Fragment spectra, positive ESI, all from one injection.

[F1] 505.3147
95.0855	553	C7H11+
104.1070	999
107.0856	502	C8H11+
119.0856	693	C9H11+
121.1011	454	C9H13+
133.1012	566	C10H13+
145.1011	690	C11H13+
147.1169	624	C11H15+
159.1171	783	C12H15+
161.1325	659	C12H17+
173.1328	760	C13H17+
185.1325	506	C14H17+
187.1482	949	C14H19+
233.1535	510	C15H21O2+
Ion C29H45O7+, likely [M+H]+ of C29H44O7; structure open. Estimated probability 0.86. tR 3.9 min.

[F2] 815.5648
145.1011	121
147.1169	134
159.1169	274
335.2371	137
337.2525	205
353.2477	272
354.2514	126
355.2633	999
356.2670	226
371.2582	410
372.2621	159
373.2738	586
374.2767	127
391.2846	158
Low-mass fragments fit 159.1169 C12H15+, 147.1169 C11H15+, 145.1011 C11H13+. tR 4.1 min.

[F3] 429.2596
81.0700	39	C6H9+
85.0285	53	C4H5O2+
95.0855	50	C7H11+
105.0700	42	C8H9+
107.0855	42	C8H11+
119.0856	54	C9H11+
121.1012	40	C9H13+
133.0648	158	C9H9O+
147.1169	39	C11H15+
159.1170	41	C12H15+
161.1326	56	C12H17+
353.2474	75
371.2586	57	C24H35O3+
429.2611	999	C24H38NaO5+ precursor
Ion C24H38NaO5+, likely [M+Na]+ of C24H38O5; structure open. This scan alone may not settle the call. Estimated probability 0.80. tR 4.1 min.
Ranked candidates for C24H38O5 [M+Na]+: 11% 3-Dehydrocholic acid, CC(CCC(=O)O)C1CCC2C3C(O)CC4CC(=O)CCC4(C)C3CC(O)C12C | 9% Alfaprostol, COC(=O)CCCC=CCC1C(O)CC(O)C1C#CC(O)CCC1CCCCC1 | 4% 3alpha,6beta,7beta-Trihydroxy-5beta-chol-22-en-24-oic Acid, CC(C=CC(=O)O)C1CCC2C3C(O)C(O)C4CC(O)CCC4(C)C3CCC12C | 76% none of these

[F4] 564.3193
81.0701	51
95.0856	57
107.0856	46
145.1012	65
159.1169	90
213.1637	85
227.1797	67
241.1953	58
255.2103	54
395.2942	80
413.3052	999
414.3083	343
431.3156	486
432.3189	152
Ion C27H50NO9S+, likely [M+NH4]+ of C27H46O9S; structure open. tR 3.9 min.

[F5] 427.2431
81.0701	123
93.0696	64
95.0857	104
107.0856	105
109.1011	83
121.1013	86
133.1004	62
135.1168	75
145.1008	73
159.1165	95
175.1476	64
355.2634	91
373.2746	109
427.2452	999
Low-mass fragments fit 159.1165 C12H15+, 145.1008 C11H13+, 135.1168 C10H15+, 133.1004 C10H13+, 121.1013 C9H13+, 109.1011 C8H13+, 107.0856 C8H11+, 95.0857 C7H11+, 93.0696 C7H9+, 81.0701 C6H9+. tR 3.9 min.

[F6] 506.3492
95.0855	409	C7H11+
145.1012	358	C11H13+
147.1168	370	C11H15+
149.1326	338	C11H17+
159.1170	370	C12H15+
161.1326	485	C12H17+
173.1326	697	C13H17+
175.1482	822	C13H19+
187.1481	593	C14H19+
191.1431	999	C13H19O+
193.1587	692	C13H21O+
209.1536	522	C13H21O2+
407.2948	526	C28H39O2+
425.3051	411	C28H41O3+
Ion C29H48NO6+, likely [M+NH4]+ of C29H44O6; structure open. This scan alone may not settle the call. Estimated probability 0.78. tR 4.1 min.

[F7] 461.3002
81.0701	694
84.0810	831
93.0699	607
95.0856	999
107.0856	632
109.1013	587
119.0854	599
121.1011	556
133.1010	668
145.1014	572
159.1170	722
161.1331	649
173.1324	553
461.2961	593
Formula candidates: C26H41N2O5+, score 0.27. Low-mass fragments fit 173.1324 C13H17+, 161.1331 C12H17+, 159.1170 C12H15+, 145.1014 C11H13+, 133.1010 C10H13+, 121.1011 C9H13+, 119.0854 C9H11+, 109.1013 C8H13+, 107.0856 C8H11+, 95.0856 C7H11+, 93.0699 C7H9+, 84.0810 C5H10N+, 81.0701 C6H9+. tR 4.1 min.

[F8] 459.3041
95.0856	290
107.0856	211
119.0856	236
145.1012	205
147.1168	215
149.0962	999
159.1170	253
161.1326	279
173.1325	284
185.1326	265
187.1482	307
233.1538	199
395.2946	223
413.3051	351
Low-mass fragments fit 173.1325 C13H17+, 161.1326 C12H17+, 159.1170 C12H15+, 147.1168 C11H15+, 145.1012 C11H13+, 119.0856 C9H11+, 107.0856 C8H11+, 95.0856 C7H11+. tR 4.0 min.

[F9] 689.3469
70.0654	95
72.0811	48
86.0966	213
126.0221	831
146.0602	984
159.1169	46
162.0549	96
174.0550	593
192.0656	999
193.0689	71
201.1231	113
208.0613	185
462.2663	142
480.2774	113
Low-mass fragments fit 86.0966 C5H12N+, 70.0654 C4H8N+. tR 4.0 min.

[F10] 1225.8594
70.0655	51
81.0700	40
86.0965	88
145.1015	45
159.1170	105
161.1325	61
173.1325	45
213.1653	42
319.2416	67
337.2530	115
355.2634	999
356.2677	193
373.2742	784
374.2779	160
Low-mass fragments fit 161.1325 C12H17+, 159.1170 C12H15+, 86.0965 C5H12N+, 70.0655 C4H8N+. tR 4.0 min.

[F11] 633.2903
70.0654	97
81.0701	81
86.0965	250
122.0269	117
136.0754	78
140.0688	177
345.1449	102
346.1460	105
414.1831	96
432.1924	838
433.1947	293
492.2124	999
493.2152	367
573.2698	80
Low-mass fragments fit 86.0965 C5H12N+, 81.0701 C6H9+, 70.0654 C4H8N+. tR 4.1 min.

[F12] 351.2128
81.0702	18	C6H9+
95.0857	17	C7H11+
105.0697	11	C8H9+
107.0855	10	C8H11+
109.1007	9	C8H13+
111.0417	56	C4H8NaO2+
121.1007	10	C9H13+
133.1015	9	C10H13+
245.1513	69	C14H22NaO2+
287.2004	11
315.1933	14
333.2034	107	C18H30NaO4+
334.2070	24
351.2144	999	C18H32NaO5+ precursor
Ion C18H32NaO5+, likely [M+Na]+ of C18H32O5; structure open. Estimated probability 0.84. tR 3.9 min.

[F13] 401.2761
67.0544	45	C5H7+
81.0702	79	C6H9+
93.0702	78	C7H9+
95.0855	100	C7H11+
105.0701	27	C8H9+
107.0858	54	C8H11+
109.1012	57	C8H13+
121.1011	61	C9H13+
126.0218	25
135.1165	23	C10H15+
147.1168	27	C11H15+
319.2236	24	C18H32NaO3+
383.2231	29
401.2786	999	C22H38N2NaO3+ precursor
Ion C22H38N2NaO3+, likely [M+Na]+ of C22H38N2O3; structure open. This ion alone may not settle the call. Estimated probability 0.73. tR 4.0 min.

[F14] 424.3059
95.0856	164	C7H11+
107.0856	140	C8H11+
147.1168	136	C11H15+
159.1169	136	C12H15+
213.1638	130	C16H21+
245.1537	141
271.1690	174
335.2367	346	C24H31O+
353.2477	999	C24H33O2+
354.2512	335
371.2582	734	C24H35O3+
372.2616	218
389.2689	360	C24H37O4+
407.2834	136
Likely 3-alpha-7-beta-12-keto, CC(CCC(=O)O)C1CCC2C3C(O)CC4CC(O)CCC4(C)C3CC(=O)C12C or a close isomer (C24H38O5, [M+NH4]+). Estimated probability 0.83. tR 4.0 min.
Ranked candidates for C24H38O5 [M+NH4]+: 46% 3-alpha-7-beta-12-keto, CC(CCC(=O)O)C1CCC2C3C(O)CC4CC(O)CCC4(C)C3CC(=O)C12C | 5% CC(CCC(=O)O)C1CCC2C3C(=O)C(O)C4CC(O)CCC4(C)C3CCC12C | 4% 3alpha,12beta-Dihydroxy-11-oxo-5beta-cholan-24-oic Acid, CC(CCC(=O)O)C1CCC2C3CCC4CC(O)CCC4(C)C3C(=O)C(O)C12C | 3% CC(CCC(=O)O)C1CCC2C3OC(=O)CC4CC(O)CCC4(C)C3CCC12C | 3% CC(CCC(=O)O)C1CC(=O)C2C3CCC4CC(O)CCC4(C)C3CC(O)C12C | 39% none of these

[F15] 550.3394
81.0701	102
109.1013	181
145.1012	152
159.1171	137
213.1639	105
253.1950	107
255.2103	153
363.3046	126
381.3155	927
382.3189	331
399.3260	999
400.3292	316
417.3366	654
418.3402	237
Ion C27H52NO8S+, likely [M+NH4]+ of C27H48O8S; structure open. tR 3.9 min.

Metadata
Source: Mus musculus
MS platform: Q Exactive
Study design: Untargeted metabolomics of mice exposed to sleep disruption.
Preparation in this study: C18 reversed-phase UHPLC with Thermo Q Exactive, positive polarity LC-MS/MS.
Treatment: sleep disruption (group not specified)
Method: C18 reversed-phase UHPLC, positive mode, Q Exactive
Strain: C57BL/6N
Data set: ONR MouseStudy
